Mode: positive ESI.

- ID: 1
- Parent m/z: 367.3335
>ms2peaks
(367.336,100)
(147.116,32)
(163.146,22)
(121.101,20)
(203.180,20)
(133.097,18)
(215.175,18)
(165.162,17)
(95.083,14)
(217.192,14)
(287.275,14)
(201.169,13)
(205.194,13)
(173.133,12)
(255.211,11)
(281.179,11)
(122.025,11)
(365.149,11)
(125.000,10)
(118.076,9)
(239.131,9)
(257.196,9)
Ion formula probably C27H43+. A better scan would help confirm this. RT = 6.2 min

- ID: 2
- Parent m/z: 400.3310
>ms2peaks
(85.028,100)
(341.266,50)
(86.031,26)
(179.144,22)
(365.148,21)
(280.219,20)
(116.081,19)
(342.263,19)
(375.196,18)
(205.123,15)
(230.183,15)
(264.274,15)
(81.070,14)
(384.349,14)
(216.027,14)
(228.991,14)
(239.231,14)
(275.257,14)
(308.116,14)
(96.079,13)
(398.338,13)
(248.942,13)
Small ions: 116.081 C4H10N3O+, 85.028 C4H5O2+, 81.070 C6H9+. RT = 6.2 min

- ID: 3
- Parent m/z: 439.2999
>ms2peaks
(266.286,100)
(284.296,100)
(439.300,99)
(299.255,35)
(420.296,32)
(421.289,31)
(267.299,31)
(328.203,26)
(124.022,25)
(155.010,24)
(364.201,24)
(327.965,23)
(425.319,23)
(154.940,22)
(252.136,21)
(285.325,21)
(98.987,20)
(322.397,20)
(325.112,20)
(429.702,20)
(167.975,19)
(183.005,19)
Neutral losses: H2O to 421.289. RT = 6.3 min

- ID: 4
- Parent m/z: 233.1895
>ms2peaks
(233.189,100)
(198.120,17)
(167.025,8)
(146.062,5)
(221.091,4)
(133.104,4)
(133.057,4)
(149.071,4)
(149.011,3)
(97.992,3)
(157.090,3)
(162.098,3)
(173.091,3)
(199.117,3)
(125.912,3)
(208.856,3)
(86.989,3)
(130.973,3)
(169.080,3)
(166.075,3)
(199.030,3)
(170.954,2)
Ion formula probably C16H25O+. A better scan would help confirm this. RT = 6.3 min

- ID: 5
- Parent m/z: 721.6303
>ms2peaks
(283.263,100) (C18H35O2+)
(385.347,79) (C27H45O+)
(367.335,77) (C27H43+)
(284.263,34)
(386.349,32)
(719.491,29)
(368.337,28)
(247.238,15)
(203.180,13) (C15H23+)
(404.364,13)
(215.178,13)
(151.148,12) (C11H19+)
(301.278,11)
(265.251,11)
(187.148,10) (C14H19+)
(147.118,9) (C11H15+)
(184.074,9)
(189.165,9) (C14H21+)
(163.145,8)
(185.147,8)
(161.135,8)
(177.148,8) (C9H21O3+)
Ion formula probably C45H85O6+. A better scan would help confirm this. Confidence 0.81. RT = 6.3 min

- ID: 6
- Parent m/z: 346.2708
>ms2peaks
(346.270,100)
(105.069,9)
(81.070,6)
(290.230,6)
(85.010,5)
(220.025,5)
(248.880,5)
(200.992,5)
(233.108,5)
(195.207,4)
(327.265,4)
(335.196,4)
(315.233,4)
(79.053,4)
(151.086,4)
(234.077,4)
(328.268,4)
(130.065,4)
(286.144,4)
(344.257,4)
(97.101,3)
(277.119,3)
Ion formula C20H37NNaO2+; adduct and structure open. Another ion of the same compound would help confirm this. RT = 6.4 min

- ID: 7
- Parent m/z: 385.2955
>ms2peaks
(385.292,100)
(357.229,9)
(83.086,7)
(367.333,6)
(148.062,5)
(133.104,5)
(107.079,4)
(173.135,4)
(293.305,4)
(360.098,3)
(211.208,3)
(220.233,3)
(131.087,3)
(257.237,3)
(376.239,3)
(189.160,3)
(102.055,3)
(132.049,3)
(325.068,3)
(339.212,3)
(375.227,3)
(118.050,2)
Small ions: 118.050 C4H8NO3+, 102.055 C4H8NO2+, 83.086 C6H11+. RT = 6.4 min

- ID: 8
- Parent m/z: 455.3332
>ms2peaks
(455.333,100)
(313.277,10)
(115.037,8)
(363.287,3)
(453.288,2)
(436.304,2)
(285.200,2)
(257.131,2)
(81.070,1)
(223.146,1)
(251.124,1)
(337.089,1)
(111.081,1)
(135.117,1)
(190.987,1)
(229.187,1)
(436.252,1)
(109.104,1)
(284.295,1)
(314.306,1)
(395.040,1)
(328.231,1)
Ion formula probably C24H48NaO6+. A better scan would help confirm this. RT = 6.4 min

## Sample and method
Sample origin: Homo sapiens
Instrument: impact
Study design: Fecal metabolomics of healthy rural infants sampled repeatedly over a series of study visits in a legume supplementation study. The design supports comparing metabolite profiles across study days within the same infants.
This injection: extract: ethanol-water (9:1); clinical group: healthy; time: day 6; method: C18 reverse phase, ESI positive, Maxis Impact HD; material: feces
Study: Malawi Legume Study
Keywords: Stool, metabolomics
